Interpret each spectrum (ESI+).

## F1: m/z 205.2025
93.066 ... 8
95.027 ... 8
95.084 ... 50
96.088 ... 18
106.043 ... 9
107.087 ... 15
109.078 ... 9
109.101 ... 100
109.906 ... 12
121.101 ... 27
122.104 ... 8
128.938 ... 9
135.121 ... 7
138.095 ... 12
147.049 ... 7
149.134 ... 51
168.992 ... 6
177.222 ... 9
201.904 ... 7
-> Not annotated. Observed at 16.4 min.

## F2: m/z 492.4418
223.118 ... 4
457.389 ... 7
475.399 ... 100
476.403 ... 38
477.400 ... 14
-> Candidate ion formulas, none certain: C31H58NO3+ (56% of fragment height). Observed at 16.4 min.

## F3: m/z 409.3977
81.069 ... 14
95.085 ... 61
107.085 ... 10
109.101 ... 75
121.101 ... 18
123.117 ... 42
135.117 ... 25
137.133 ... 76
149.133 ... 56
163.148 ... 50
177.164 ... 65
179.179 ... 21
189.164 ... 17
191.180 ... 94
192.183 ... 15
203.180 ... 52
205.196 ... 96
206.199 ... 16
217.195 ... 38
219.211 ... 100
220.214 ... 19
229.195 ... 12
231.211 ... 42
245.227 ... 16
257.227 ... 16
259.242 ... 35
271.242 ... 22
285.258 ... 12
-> Unknown. Observed at 16.4 min.

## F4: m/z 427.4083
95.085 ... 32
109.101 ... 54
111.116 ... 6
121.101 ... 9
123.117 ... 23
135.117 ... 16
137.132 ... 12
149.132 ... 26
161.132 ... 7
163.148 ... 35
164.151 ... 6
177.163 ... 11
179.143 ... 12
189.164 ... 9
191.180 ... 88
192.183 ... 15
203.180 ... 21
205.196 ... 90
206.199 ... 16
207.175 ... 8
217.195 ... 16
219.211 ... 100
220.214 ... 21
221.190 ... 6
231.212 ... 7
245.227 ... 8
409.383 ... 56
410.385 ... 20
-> Low-mass fragments fit 111.116 C8H15+. Candidate ion formulas, none certain: C29H51N2+ (74% of fragment height). Observed at 16.4 min.

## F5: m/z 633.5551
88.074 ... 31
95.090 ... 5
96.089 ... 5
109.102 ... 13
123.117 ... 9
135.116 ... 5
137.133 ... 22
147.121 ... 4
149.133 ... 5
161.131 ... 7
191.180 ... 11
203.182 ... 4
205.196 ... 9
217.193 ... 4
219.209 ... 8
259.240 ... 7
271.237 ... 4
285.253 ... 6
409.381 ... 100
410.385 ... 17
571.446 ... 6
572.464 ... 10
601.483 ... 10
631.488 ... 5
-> Low-mass fragments fit 137.133 C10H17+, 123.117 C9H15+, 109.102 C8H13+, 88.074 C4H10NO+. Candidate ion formulas, none certain: C39H73N2O4+ (77% of fragment height). Observed at 16.4 min.

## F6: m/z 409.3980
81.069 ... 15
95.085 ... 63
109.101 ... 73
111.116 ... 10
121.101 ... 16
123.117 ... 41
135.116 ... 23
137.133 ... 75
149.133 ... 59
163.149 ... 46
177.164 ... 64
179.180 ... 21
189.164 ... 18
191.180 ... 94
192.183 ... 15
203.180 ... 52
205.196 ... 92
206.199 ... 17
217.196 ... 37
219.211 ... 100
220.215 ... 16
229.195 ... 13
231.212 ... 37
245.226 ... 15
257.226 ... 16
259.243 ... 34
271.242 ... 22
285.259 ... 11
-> Low-mass fragments fit 111.116 C8H15+. Observed at 16.4 min.

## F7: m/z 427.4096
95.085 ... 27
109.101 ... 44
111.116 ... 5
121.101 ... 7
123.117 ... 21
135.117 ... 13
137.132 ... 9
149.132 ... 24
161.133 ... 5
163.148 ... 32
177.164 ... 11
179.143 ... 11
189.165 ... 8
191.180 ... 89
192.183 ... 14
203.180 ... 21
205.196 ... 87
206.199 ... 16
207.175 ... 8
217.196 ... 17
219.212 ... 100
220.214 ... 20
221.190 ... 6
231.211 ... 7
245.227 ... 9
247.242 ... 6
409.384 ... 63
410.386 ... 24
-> Low-mass fragments fit 111.116 C8H15+. Candidate ion formulas, none certain: C27H55O3+ (74% of fragment height). Observed at 16.4 min.

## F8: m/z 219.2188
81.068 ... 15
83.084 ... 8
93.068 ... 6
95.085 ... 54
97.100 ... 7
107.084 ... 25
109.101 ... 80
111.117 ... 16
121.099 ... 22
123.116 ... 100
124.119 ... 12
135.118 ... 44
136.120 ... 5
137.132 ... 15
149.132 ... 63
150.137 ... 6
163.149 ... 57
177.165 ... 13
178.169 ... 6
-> Unknown. Observed at 16.4 min.

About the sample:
Organism or sample type: Euphorbia globosa
MS platform: Maxis II q-TOF
Preparation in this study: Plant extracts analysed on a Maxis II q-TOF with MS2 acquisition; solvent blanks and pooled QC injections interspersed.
Study: Various plant parts
Keywords: Euphorbia, LC-MS
